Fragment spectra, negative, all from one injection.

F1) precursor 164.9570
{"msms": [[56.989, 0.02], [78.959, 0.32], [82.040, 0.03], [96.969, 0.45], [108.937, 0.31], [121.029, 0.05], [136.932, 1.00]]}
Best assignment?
Reads as inorganic or metal-containing ion. The spectrum may be mixed. Elutes at 636 s. CE 40.

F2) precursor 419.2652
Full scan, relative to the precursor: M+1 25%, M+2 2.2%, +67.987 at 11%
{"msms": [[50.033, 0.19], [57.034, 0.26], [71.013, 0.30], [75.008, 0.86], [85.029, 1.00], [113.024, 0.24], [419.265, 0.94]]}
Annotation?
Not annotated. Elutes at 644 s. CE 40.

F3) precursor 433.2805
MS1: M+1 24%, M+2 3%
{"msms": [[55.018, 0.13, "C3H3O-"], [75.008, 0.89, "C2H3O3-"], [85.029, 0.77, "C4H5O2-"], [113.024, 0.15, "C5H5O3-"], [233.747, 0.13], [283.208, 0.14], [287.848, 0.14], [303.050, 0.14], [402.087, 0.17], [421.936, 0.14], [433.278, 1.00, "C22H41O8- (precursor)"]]}
Which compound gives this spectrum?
Tentative composition C22H41O8-. Elutes at 666 s. CE 40.

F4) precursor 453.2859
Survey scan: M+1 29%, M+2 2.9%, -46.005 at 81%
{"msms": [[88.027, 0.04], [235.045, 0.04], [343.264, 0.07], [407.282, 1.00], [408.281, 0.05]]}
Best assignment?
The ion is C25H41O7-. Elutes at 670 s. CE 40.

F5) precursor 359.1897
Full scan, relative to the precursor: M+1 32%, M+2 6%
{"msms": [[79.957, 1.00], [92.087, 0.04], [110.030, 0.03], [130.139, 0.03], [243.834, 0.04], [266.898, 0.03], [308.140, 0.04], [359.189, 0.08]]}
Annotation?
Ranked ion formulas (unconfirmed): C18H31O5S- (47% of fragment height). Elutes at 683 s. CE 40.

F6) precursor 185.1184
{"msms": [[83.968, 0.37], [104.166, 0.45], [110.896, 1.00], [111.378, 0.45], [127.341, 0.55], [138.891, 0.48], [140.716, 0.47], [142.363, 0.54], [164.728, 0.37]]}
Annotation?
The ion is C10H17O3-. Some main peaks are unassigned, so the spectrum may be mixed. The spectrum may be mixed. Elutes at 695 s. CE 40.

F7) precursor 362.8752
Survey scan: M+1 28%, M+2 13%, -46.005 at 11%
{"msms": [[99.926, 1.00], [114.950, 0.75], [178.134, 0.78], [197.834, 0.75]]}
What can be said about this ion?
Reads as inorganic or metal-containing ion. Elutes at 705 s. CE 40.

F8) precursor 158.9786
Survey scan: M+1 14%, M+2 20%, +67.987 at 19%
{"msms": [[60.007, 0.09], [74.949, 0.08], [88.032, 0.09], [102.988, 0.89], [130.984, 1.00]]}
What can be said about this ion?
Reads as magnesium adduct ion (MgC3H3O6-). This scan alone may not settle the call. Elutes at 739 s. CE 40.

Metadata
Organism or sample type: Canis lupus familiaris
Instrument: Thermo Q Exactive Orbitrap
Material: serum
This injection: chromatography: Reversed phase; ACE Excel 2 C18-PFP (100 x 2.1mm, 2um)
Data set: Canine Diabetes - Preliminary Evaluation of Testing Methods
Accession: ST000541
